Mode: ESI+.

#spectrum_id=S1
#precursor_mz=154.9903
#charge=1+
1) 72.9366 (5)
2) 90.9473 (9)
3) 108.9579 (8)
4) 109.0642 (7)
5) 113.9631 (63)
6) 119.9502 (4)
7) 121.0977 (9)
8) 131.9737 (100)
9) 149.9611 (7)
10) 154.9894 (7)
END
Likely inorganic or metal-containing ion. (p = 0.80). RT 332 s.

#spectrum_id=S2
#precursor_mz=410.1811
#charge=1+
1) 178.0849 (17) (C10H12NO2+)
2) 300.0853 (26)
3) 304.1160 (22) (C16H18NO5+)
4) 318.0973 (16)
5) 318.1338 (19) (C17H20NO5+ loss of C3H8O3)
6) 332.1129 (32) (C17H18NO6+ loss of C3H10O2)
7) 346.1271 (25) (C18H20NO6+ loss of C2H8O2)
8) 350.1583 (100) (C18H24NO6+ loss of C2H4O2)
9) 378.1546 (20) (C19H24NO7+ loss of CH4O)
10) 382.1839 (54) (C19H28NO7+ loss of CO)
END
Likely formula C20H27NO8 ([M+H]+, ion C20H28NO8+). (p = 0.81). RT 341 s.

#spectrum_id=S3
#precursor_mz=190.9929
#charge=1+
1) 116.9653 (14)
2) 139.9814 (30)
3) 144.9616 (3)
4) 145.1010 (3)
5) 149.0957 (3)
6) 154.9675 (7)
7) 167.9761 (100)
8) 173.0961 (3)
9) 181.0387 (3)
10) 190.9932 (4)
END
Likely inorganic or metal-containing ion. (p = 0.80). RT 313 s.

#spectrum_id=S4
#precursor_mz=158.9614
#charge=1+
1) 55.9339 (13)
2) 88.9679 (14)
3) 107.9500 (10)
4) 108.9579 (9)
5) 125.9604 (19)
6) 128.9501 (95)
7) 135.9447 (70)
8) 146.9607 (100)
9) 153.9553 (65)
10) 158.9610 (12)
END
Likely inorganic or metal-containing ion. (p = 0.80). RT 300 s.

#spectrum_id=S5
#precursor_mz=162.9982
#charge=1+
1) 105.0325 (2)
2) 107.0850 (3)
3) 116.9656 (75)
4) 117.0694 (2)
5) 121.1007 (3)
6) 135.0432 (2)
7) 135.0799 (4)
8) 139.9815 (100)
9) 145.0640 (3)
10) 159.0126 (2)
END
Likely inorganic or metal-containing ion. (p = 0.80). RT 347 s.

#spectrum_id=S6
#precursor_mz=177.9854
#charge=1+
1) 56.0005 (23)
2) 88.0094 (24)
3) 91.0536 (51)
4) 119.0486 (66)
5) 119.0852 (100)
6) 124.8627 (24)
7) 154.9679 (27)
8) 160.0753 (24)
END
Unassigned. RT 282 s.

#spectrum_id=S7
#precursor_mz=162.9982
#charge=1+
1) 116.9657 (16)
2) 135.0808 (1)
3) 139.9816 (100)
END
Likely inorganic or metal-containing ion. This scan alone may not settle the call. (p = 0.67). RT 279 s.

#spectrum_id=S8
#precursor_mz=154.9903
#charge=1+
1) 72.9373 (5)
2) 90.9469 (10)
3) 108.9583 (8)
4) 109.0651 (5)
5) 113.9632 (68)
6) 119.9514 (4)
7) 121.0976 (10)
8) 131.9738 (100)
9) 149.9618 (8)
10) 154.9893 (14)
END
Likely inorganic or metal-containing ion. (p = 0.80). RT 279 s.

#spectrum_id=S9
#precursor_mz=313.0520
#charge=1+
1) 124.0863 (30) (C6H10N3+)
2) 142.0046 (4) (C6H5ClNO+)
3) 186.0326 (2)
4) 189.9717 (20) (C6H5ClNO2S+)
5) 204.0429 (87) (C11H9ClN2+•)
6) 211.0971 (5) (C12H11N4+)
7) 271.0471 (2)
8) 313.0507 (100) (C12H14ClN4O2S+ (precursor))
END
[M+H]+ of C12H13ClN4O2S; best candidate, uncertain: Cc1cc(C)nc(NS(=O)(=O)c2ccc(N)c(Cl)c2)n1. Likely class: Benzene and substituted derivatives. (p = 0.54). RT 306 s.
Ranked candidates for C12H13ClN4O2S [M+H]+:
  Cc1cc(C)nc(NS(=O)(=O)c2ccc(N)c(Cl)c2)n1, p=54%
  Cc1cc(C)nc(NS(=O)(=O)c2ccc(N)cc2Cl)n1, p=16%
  Cc1cc(C)nc(NS(=O)(=O)c2ccc(NCl)cc2)n1, p=4%
  other, p=26%

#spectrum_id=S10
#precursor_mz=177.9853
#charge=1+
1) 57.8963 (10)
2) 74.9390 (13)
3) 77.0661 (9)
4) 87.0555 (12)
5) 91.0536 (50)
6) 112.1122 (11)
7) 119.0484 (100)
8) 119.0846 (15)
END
Likely inorganic or metal-containing ion. This scan alone may not settle the call. (p = 0.68). RT 308 s.

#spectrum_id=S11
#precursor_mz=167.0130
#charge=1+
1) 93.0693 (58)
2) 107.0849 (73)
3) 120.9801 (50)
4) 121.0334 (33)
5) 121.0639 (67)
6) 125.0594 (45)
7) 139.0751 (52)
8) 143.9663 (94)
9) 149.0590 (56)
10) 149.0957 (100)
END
Likely inorganic or metal-containing ion. This scan alone may not settle the call. (p = 0.61). RT 335 s.

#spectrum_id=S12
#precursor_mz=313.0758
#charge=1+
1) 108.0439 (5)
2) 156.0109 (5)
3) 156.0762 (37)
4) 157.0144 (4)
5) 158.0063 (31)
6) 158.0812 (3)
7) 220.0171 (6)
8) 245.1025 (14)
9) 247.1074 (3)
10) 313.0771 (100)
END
Candidate ion formulas, none certain: C12H14FN4O3S+ 0.10. Low-mass fragments fit 158.0812 C7H12NO3+. RT 327 s.

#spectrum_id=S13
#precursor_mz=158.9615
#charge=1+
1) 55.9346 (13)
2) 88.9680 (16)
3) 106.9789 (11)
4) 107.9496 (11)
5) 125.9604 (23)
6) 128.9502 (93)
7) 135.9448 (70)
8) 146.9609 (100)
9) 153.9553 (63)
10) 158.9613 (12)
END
Likely inorganic or metal-containing ion. (p = 0.80). RT 336 s.

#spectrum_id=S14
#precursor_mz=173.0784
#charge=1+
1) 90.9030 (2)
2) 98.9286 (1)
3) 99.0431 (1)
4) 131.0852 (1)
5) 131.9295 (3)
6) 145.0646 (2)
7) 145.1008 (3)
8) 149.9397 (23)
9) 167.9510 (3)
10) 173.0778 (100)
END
Tentative composition C6H14NaO4+. RT 309 s.

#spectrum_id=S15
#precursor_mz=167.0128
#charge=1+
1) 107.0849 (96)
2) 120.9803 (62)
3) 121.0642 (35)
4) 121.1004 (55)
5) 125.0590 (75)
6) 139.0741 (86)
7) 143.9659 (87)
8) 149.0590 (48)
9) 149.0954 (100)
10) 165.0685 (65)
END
Likely inorganic or metal-containing ion. This scan alone may not settle the call. (p = 0.71). RT 295 s.

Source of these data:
MS platform: LTQ Orbitrap Elite
Study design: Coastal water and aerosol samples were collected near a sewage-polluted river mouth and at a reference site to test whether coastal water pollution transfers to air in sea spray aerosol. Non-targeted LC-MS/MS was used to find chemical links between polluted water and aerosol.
Run type: pooled QC
Dataset: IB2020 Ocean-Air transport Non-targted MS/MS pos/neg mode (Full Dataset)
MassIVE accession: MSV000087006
